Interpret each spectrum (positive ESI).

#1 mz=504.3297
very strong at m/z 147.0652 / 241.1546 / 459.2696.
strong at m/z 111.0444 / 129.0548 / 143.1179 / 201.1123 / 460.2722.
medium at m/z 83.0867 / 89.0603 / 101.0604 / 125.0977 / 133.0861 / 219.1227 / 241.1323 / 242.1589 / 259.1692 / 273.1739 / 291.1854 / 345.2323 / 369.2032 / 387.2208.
By mass alone: 101.0604 C5H9O2+, 89.0603 C4H9O2+, 83.0867 C6H11+. RT = 262 s

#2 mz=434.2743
very strong at m/z 227.1277 [C12H19O4+] / 399.2376 [C21H35O7+].
strong at m/z 89.0602 [C4H9O2+] / 97.1016 [C7H13+] / 109.1014 [C8H13+] / 125.0963 [C8H13O+] / 173.1170 [C9H17O3+] / 189.1121 [C9H17O4+] / 228.1310 / 229.1433 [C12H21O4+] / 245.1384 [C12H21O5+] / 400.2410.
medium at m/z 79.0553 [C6H7+] / 81.0711 / 95.0869 / 107.0870 / 119.0866 [C9H11+] / 133.0875 / 149.0256 / 171.1037 / 230.1485 / 246.1454.
Ion C21H40NO8+, likely [M+NH4]+ of C21H36O8; structure open. Confidence 0.98. RT = 263 s

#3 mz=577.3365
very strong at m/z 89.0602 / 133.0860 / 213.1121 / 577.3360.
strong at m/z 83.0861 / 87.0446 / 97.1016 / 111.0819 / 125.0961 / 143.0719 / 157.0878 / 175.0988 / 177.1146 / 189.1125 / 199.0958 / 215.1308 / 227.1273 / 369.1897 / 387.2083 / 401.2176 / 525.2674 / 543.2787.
By mass alone: 97.1016 C7H13+, 89.0602 C4H9O2+, 87.0446 C4H7O2+, 83.0861 C6H11+. Possible markers: 89.0602 (polyethylene glycol unit). RT = 263 s

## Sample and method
Source: Homo sapiens
Instrument: Q Exactive
Preparation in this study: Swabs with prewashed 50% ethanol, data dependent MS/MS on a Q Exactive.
Extract: 50% ethanol swab
Material: skin or object surface swab
Project: MS Group 4 Person 4.1 through 4.4
